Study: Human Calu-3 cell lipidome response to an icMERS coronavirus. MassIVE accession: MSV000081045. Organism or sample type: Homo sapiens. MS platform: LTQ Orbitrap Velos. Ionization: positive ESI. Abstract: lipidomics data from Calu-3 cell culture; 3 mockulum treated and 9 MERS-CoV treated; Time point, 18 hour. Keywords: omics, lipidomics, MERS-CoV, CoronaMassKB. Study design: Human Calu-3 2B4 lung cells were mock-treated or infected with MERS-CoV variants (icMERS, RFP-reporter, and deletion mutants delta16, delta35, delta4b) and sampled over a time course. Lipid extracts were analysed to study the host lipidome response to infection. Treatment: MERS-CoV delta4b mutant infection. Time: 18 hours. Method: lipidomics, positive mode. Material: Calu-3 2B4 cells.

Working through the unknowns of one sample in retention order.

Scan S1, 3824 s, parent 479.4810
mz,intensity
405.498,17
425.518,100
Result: Ion formula probably C32H63O2+. A better scan would help confirm this. Much of the strong signal is not assigned to this ion.

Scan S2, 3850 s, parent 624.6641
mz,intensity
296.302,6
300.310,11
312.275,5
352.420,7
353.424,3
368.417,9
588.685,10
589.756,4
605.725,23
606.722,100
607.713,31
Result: Ion formula probably C41H86NO2+. A better scan would help confirm this.

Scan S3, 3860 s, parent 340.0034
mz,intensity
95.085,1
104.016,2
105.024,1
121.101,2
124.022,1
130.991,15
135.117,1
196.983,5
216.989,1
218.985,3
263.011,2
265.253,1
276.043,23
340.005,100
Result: Low-mass fragments fit 135.117 C10H15+, 121.101 C9H13+, 95.085 C7H11+.
